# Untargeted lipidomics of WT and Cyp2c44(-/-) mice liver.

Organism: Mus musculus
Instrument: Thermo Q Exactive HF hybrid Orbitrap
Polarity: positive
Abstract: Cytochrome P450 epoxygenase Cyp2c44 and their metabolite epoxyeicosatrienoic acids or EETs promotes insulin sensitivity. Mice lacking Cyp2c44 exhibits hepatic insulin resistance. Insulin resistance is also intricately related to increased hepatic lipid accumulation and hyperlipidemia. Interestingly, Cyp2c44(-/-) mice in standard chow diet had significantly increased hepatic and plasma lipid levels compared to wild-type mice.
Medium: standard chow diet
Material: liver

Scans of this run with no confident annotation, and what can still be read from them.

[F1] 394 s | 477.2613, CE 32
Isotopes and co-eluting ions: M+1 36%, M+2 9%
strong (>30%): 477.2596 [precursor]
medium (5-30%): 69.0698 [C5H9+] 95.0853 [C7H11+] 109.1012 [C8H13+] 123.0802 123.1163
weak (<5%): 53.0269 55.0543 [C4H7+] 57.0700 [C4H9+] 59.0603 67.0542 [C5H7+] 71.0854 [C5H11+] 81.0697 [C6H9+] 83.0854 [C6H11+] 85.0646 [C5H9O+] 85.1011 [C6H13+] 93.0700 [C7H9+] 97.0648 [C6H9O+] 97.1011 [C7H13+] 99.0439 [C5H7O2+] 107.0855 [C8H11+] 109.0649 [C7H9O+] 111.0803 [C7H11O+] 111.1168 [C8H15+] 113.0600 [C6H9O2+] 121.1010 135.1168 [C10H15+] 137.0592 [C8H9O2+] 137.1320 [C10H17+] 149.1326 [C11H17+] 151.1480 [C11H19+] 155.1422 [C10H19O+] 300.9810 404.2065 417.3325 460.2711
Annotation: Likely formula C25H42O6 ([M+K]+, ion C25H42KO6+). Another ion of the same compound would help confirm this.

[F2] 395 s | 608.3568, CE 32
strong (>30%): 184.0729 [C5H15NO4P+] 467.3336 [C27H47O6+]
medium (5-30%): 57.0700 [C4H9+] 69.0698 [C5H9+] 71.0854 [C5H11+] 81.0697 [C6H9+] 83.0852 [C6H11+] 85.1011 [C6H13+] 86.0963 [C5H12N+] 95.0854 [C7H11+] 99.0439 [C5H7O2+] 109.1010 [C8H13+] 124.9996 [C2H6O4P+] 127.0387 [C6H7O3+] 309.2781 [C20H37O2+] 341.3046 [C21H41O3+]
weak (<5%): 60.0809 [C3H10N+] 97.1010 [C7H13+]
Annotation: Tentative composition C29H55NO10P+. The spectrum may be mixed.

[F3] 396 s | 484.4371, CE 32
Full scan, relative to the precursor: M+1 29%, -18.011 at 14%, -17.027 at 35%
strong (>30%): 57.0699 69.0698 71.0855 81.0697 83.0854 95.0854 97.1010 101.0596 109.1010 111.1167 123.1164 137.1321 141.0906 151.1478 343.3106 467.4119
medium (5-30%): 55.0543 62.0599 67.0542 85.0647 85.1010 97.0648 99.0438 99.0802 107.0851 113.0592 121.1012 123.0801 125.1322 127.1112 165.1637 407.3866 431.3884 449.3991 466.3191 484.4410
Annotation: Ranked ion formulas (unconfirmed): C29H58NO4+ (score 0.88, explains 91%). Under C29H58NO4+: fragment formulas: 449.3991 C29H53O3+, 431.3884 C29H51O2+, 407.3866 C27H51O2+, 165.1637 C12H21+, 151.1478 C11H19+, 141.0906 C8H13O2+, 137.1321 C10H17+, 127.1112 C8H15O+, 125.1322 C9H17+, 113.0592 C6H9O2+, 111.1167 C8H15+, 109.1010 C8H13+, 107.0851 C8H11+, 101.0596 C5H9O2+, 99.0802 C6H11O+, 99.0438 C5H7O2+, 97.1010 C7H13+, 97.0648 C6H9O+, 95.0854 C7H11+, 85.1010 C6H13+, 85.0647 C5H9O+, 83.0854 C6H11+, 81.0697 C6H9+, 71.0855 C5H11+, 69.0698 C5H9+, 67.0542 C5H7+, 62.0599 C2H8NO+, 57.0699 C4H9+, 55.0543 C4H7+. Neutral losses: H2O + NH3 to 449.3991.

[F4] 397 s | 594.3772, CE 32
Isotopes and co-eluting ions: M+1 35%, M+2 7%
strong (>30%): 341.3046 [C21H41O3+]
medium (5-30%): 57.0700 [C4H9+] 67.0541 [C5H7+] 71.0854 [C5H11+] 81.0698 [C6H9+] 86.0963 [C5H12N+] 95.0854 [C7H11+] 109.1010 [C8H13+] 142.0261 [C2H9NO4P+] 184.0729 [C5H15NO4P+] 464.3112 [C23H47NO6P+] 482.3226 [C23H49NO7P+] 577.4833
weak (<5%): 69.0699 [C5H9+] 85.1011 [C6H13+] 123.1165 559.4744
Annotation: Tentative composition C29H57NO9P+.

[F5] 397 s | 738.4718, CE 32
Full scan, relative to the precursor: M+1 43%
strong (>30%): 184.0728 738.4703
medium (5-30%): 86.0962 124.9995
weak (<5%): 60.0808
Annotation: Ranked ion formulas (unconfirmed): C40H69NO9P+ (score 0.38, explains 100%). By mass alone: 86.0962 C5H12N+.

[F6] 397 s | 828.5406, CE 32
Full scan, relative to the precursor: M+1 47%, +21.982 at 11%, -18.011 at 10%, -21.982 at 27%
strong (>30%): 184.0728 [C5H15NO4P+]
medium (5-30%): 86.0963 [C5H12N+] 124.9995 [C2H6O4P+] 828.5387 [precursor]
weak (<5%): 60.0808 [C3H10N+]
Annotation: Tentative composition C44H79NO11P+.

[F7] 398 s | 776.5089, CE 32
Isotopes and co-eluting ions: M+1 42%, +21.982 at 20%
strong (>30%): 184.0728 [C5H15NO4P+]
medium (5-30%): 86.0963 [C5H12N+] 124.9995 [C2H6O4P+] 726.4711 [C39H69NO9P+ loss of CH6O2]
weak (<5%): 60.0808 [C3H10N+]
Annotation: Tentative composition C40H75NO11P+.
Structure candidates for C40H74NO11P [M+H]+, most likely first: 7% CCCCCCCCCCCCCC(=O)OCC(COP(=O)([O-])OCC[N+](C)(C)C)OC(=O)CC=CCC1C(O)CC(O)C1C=CC(O)CCCCC; 5% CCCCCCCCCCCCCC(=O)OC(COC(=O)CC=CCC1C(O)CC(O)C1C=CC(O)CCCCC)COP(=O)([O-])OCC[N+](C)(C)C; 88% none of these

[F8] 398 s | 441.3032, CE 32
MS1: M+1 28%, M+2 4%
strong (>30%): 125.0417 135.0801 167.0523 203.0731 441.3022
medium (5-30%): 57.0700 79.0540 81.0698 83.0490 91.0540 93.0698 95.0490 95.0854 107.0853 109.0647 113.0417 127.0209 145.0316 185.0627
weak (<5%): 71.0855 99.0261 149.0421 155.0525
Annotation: Ranked ion formulas (unconfirmed): C25H45O4S+ (score 0.59, explains 100%). If right, neutral C25H44O4S, [M+H]+. Under C25H45O4S+: assigned ions: 203.0731 C9H15O3S+, 185.0627 C9H13O2S+, 167.0523 C9H11OS+, 155.0525 C8H11OS+, 149.0421 C9H9S+, 145.0316 C6H9O2S+, 135.0801 C9H11O+, 127.0209 C6H7OS+, 125.0417 C7H9S+, 113.0417 C6H9S+, 109.0647 C7H9O+, 107.0853 C8H11+, 99.0261 C5H7S+, 95.0854 C7H11+, 95.0490 C6H7O+, 93.0698 C7H9+, 91.0540 C7H7+, 83.0490 C5H7O+, 81.0698 C6H9+, 79.0540 C6H7+, 71.0855 C5H11+, 57.0700 C4H9+.

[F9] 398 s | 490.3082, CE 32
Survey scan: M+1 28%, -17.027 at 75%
strong (>30%): 417.2180 [C24H34O4P+ loss of C4H11N] 473.2805 [C28H42O4P+ loss of NH3]
medium (5-30%): 57.0700 [C4H9+] 251.0462 [C12H12O4P+] 263.0464 [C13H12O4P+] 305.0932 [C16H18O4P+] 361.1559 [C20H26O4P+] 474.2837
Annotation: Tentative composition C28H45NO4P+.
Structure candidates for C28H41O4P [M+NH4]+, most likely first: 41% CC(C)(C)c1cc2c(c(C(C)(C)C)c1)OP(=O)(O)Oc1c-2cc(C(C)(C)C)cc1C(C)(C)C; 59% none of these

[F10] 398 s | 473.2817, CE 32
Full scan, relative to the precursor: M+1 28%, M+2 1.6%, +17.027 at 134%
strong (>30%): 263.0464 [C13H12O4P+] 305.0934 [C16H18O4P+] 361.1558 [C20H26O4P+] 417.2180 [C24H34O4P+ loss of C4H8] 473.2806 [precursor]
medium (5-30%): 57.0700 [C4H9+] 251.0464 [C12H12O4P+] 319.1093 [C17H20O4P+] 418.2211
weak (<5%): 307.1088 [C16H20O4P+] 363.1714 [C20H28O4P+]
Annotation: Likely formula C28H41O4P ([M+H]+, ion C28H42O4P+).
Structure candidates for C28H41O4P [M+H]+, most likely first: 19% CC(C)(C)c1cc2c(c(C(C)(C)C)c1)OP(=O)(O)Oc1c-2cc(C(C)(C)C)cc1C(C)(C)C; 3% CC(C)c1cc(C(C)(C)C)cc2c1OP(=O)(O)Oc1c(cc(C(C)(C)C)cc1C(C)(C)C)C2 (in silico); 78% none of these

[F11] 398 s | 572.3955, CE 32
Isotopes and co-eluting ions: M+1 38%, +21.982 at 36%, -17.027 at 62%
strong (>30%): 69.0697 [C5H9+] 83.0854 [C6H11+] 95.0854 [C7H11+] 100.1118 109.1010 [C8H13+] 197.0804 [C10H13O4+]
medium (5-30%): 55.0543 [C4H7+] 57.0700 [C4H9+] 67.0541 [C5H7+] 71.0854 [C5H11+] 81.0698 [C6H9+] 85.1010 [C6H13+] 93.0697 [C7H9+] 97.0648 [C6H9O+] 97.1010 [C7H13+] 99.0438 [C5H7O2+] 101.0595 [C5H9O2+] 106.0648 107.0854 [C8H11+] 111.1166 [C8H15+] 119.0851 [C9H11+] 121.1007 123.0803 123.1166 125.0956 [C8H13O+] 133.1004 [C10H13+] 135.1164 [C10H15+] 143.1061 [C8H15O2+] 149.1319 [C11H17+] 163.1479 [C12H19+] 169.0861 [C9H13O3+] 181.0853 [C10H13O3+] 204.0409 [C11H8O4+•] 237.1122 [C13H17O4+] 537.3563 [C34H49O5+ loss of H2O + NH3] 555.3669 [C34H51O6+ loss of NH3]
Annotation: Tentative composition C34H54NO6+.

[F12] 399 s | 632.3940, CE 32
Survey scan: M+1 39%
strong (>30%): 109.0646 [C7H9O+] 491.3721 [C30H51O5+] 632.3881 [precursor]
medium (5-30%): 57.0700 [C4H9+] 67.0542 [C5H7+] 69.0697 [C5H9+] 71.0855 [C5H11+] 79.0540 [C6H7+] 81.0698 [C6H9+] 83.0854 [C6H11+] 85.0283 [C4H5O2+] 95.0854 [C7H11+] 109.1010 [C8H13+] 123.0803 151.0751 [C9H11O2+] 169.0857 [C9H13O3+] 225.1118 [C12H17O4+] 341.3051 [C21H41O3+]
weak (<5%): 85.1012 [C6H13+] 97.0648 [C6H9O+] 492.3731
Annotation: Tentative composition C32H59NO9P+.

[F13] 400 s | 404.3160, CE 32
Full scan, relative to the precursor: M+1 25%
strong (>30%): 120.0805 [C8H10N+] 166.0859 [C9H12NO2+] 404.3117 [precursor]
medium (5-30%): 57.0700 [C4H9+] 69.0696 [C5H9+] 81.0697 [C6H9+] 83.0855 [C6H11+] 95.0854 [C7H11+] 97.0647 [C6H9O+] 99.0438 [C5H7O2+] 101.0596 [C5H9O2+] 109.1011 [C8H13+] 113.0593 [C6H9O2+] 123.0800 202.2162 [C12H28NO+]
weak (<5%): 111.0805 [C7H11O+] 386.3026 [C25H40NO2+ loss of H2O]
Annotation: [M+H]+ of C25H41NO3; probably Phe-C16:0, CCCCCCCCCCCCCCCC(=O)NC(Cc1ccccc1)C(=O)O or a near isomer.
Structure candidates for C25H41NO3 [M+H]+, most likely first: 80% Phe-C16:0, CCCCCCCCCCCCCCCC(=O)NC(Cc1ccccc1)C(=O)O; 20% none of these

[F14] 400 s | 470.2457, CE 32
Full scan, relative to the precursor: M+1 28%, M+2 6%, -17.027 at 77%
strong (>30%): 327.0777 [C18H16O4P+] 453.2179 [C27H34O4P+ loss of NH3]
medium (5-30%): 57.0700 [C4H9+] 69.0698 [C5H9+] 71.0854 [C5H11+] 83.0856 [C6H11+] 85.1012 [C6H13+] 95.0853 [C7H11+] 109.1011 [C8H13+] 123.1163 454.2176
weak (<5%): 81.0698 [C6H9+] 97.1012 [C7H13+]
Annotation: Likely formula C27H33O4P ([M+NH4]+, ion C27H37NO4P+).

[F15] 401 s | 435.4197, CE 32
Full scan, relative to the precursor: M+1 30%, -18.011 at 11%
strong (>30%): 69.0698 [C5H9+] 95.0854 [C7H11+] 109.1010 [C8H13+] 123.1165 151.1478 [C11H19+]
medium (5-30%): 55.0544 [C4H7+] 57.0700 [C4H9+] 67.0541 [C5H7+] 71.0854 [C5H11+] 81.0698 [C6H9+] 83.0854 [C6H11+] 85.0647 [C5H9O+] 97.1010 [C7H13+] 111.1166 [C8H15+] 125.1320 [C9H17+] 127.1115 [C8H15O+] 137.1321 [C10H17+] 149.1322 [C11H17+] 165.1635 [C12H21+] 191.1788 [C14H23+] 193.1950 [C14H25+] 417.4141 435.4250
weak (<5%): 107.0855 [C8H11+] 121.1010 233.2261 [C17H29+]
Annotation: Likely formula C29H54O2 ([M+H]+, ion C29H55O2+).

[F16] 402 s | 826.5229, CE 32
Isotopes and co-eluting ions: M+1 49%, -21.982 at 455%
strong (>30%): 643.4544 826.5208 [precursor]
medium (5-30%): 86.0963 [C5H12N+] 184.0728 644.4578 767.4476 [C39H69NaO11P+ loss of C3H9N]
Annotation: Likely formula C42H78NO11P ([M+Na]+, ion C42H78NNaO11P+).
Structure candidates for C42H78NO11P [M+Na]+, most likely first: 15% CCCCCCCCCCCCCCCC(=O)OCC(COP(=O)([O-])OCC[N+](C)(C)C)OC(=O)CC=CCC1C(O)CC(O)C1C=CC(O)CCCCC; 5% CCCCCCCCCCCCCCCC(=O)OC(COC(=O)CC=CCC1C(O)CC(O)C1C=CC(O)CCCCC)COP(=O)([O-])OCC[N+](C)(C)C; 80% none of these
